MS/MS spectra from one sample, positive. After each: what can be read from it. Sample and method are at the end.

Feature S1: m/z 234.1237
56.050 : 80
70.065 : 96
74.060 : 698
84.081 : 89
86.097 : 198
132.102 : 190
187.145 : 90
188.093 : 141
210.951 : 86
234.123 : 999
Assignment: Ion formula probably C12H16N3O2+. Observed at 38 s.
Fragment ions: 234.123 C12H16N3O2+ precursor | 86.097 C5H12N+ (C7H4N2O2 lost) | 84.081 C5H10N+ (C7H6N2O2 lost) | 74.060 C3H8NO+ (C9H8N2O lost) | 70.065 C4H8N+ (C8H8N2O2 lost) | 56.050 C3H6N+ (C9H10N2O2 lost)

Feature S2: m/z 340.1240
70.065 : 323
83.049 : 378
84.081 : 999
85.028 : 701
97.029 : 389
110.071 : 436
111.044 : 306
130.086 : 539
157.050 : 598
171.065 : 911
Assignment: Ion formula probably C12H22NO10+. This scan alone may not settle the call. Observed at 21 s.
Fragment ions: 171.065 C8H11O4+ (C4H11NO6 lost) | 157.050 C7H9O4+ (C5H13NO6 lost) | 111.044 C6H7O2+ | 97.029 C5H5O2+ | 85.028 C4H5O2+ | 83.049 C5H7O+

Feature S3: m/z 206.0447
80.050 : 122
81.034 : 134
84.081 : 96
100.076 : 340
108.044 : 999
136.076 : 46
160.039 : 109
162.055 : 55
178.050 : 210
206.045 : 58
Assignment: Composition C10H8NO4+; not identified further. This scan alone may not settle the call. Observed at 33 s.
Fragment ions: 206.045 C10H8NO4+ precursor | 178.050 C9H8NO3+ (CO lost) | 162.055 C9H8NO2+ (CO2 lost) | 160.039 C9H6NO2+ (CH2O2 lost) | 108.044 C6H6NO+ (C4H2O3 lost) | 81.034 C5H5O+ (C5H3NO3 lost)

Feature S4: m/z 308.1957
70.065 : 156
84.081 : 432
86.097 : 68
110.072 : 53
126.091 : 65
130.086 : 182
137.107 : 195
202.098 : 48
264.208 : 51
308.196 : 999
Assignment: Ion formula probably C16H26N3O3+. Observed at 45 s.
Fragment ions: 308.196 C16H26N3O3+ precursor | 264.208 C15H26N3O+ (CO2 lost) | 202.098 C13H14O2+• | 137.107 C8H13N2+ (C8H13NO3 lost) | 130.086 C6H12NO2+ (C10H14N2O lost) | 126.091 C7H12NO+ (C9H14N2O2 lost) | 110.072 C5H8N3+ (C11H18O3 lost) | 86.097 C5H12N+ | 84.081 C5H10N+ | 70.065 C4H8N+

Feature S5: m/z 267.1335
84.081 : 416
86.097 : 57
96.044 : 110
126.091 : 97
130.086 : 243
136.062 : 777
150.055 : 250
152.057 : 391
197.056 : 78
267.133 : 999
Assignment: Composition C13H19N2O4+; not identified further. Class: Carboxylic acids and derivatives. This scan alone may not settle the call. Observed at 24 s.
Fragment ions: 267.133 C13H19N2O4+ precursor | 197.056 C8H9N2O4+ (C5H10 lost) | 150.055 C8H8NO2+ (C5H11NO2 lost) | 130.086 C6H12NO2+ (C7H7NO2 lost) | 126.091 C7H12NO+ (C6H7NO3 lost) | 96.044 C5H6NO+ (C8H13NO3 lost) | 86.097 C5H12N+ (C8H7NO4 lost) | 84.081 C5H10N+ (C8H9NO4 lost)
Candidates for C13H18N2O4 [M+H]+, with the chance of each: 10% CC(=O)NC(CCCCn1ccc(=O)cc1)C(=O)O (in silico) | 3% CC(=O)NC(CCCC[n+]1cccc(O)c1)C(=O)[O-] (in silico) | 87% not listed

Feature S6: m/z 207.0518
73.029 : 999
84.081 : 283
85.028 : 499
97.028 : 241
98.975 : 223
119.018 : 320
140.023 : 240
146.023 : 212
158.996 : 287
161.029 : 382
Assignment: Fragments with one fitting formula: 85.028 C4H5O2+, 84.081 C5H10N+, 73.029 C3H5O2+. Formula: undetermined. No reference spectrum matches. Observed at 19 s.

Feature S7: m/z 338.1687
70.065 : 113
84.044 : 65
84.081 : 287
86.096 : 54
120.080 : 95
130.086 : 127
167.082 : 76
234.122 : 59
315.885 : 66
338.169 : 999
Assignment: Ion formula probably C16H24N3O5+. This scan alone may not settle the call. Observed at 43 s.
Fragment ions: 338.169 C16H24N3O5+ precursor | 234.122 C12H16N3O2+ (C4H8O3 lost) | 167.082 C8H11N2O2+ (C8H13NO3 lost) | 130.086 C6H12NO2+ | 120.080 C8H10N+ | 86.096 C5H12N+ | 84.081 C5H10N+ | 84.044 C4H6NO+ | 70.065 C4H8N+

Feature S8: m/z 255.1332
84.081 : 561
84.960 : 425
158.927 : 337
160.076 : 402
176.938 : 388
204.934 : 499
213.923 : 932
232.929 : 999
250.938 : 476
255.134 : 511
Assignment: Composition C12H19N2O4+; not identified further. This scan alone may not settle the call. Some main peaks are unassigned, so the spectrum may be mixed. Observed at 49 s.

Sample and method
Sample origin: Mus musculus
Instrument: Q Exactive
Preparation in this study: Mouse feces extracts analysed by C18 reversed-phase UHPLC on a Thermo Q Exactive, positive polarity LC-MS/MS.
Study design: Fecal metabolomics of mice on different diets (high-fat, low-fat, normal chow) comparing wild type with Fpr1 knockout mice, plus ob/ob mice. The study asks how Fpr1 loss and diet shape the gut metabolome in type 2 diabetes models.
Medium: normal chow diet
Material: feces
Genotype: Fpr1 knockout
Title: SEED - Fpr1
MassIVE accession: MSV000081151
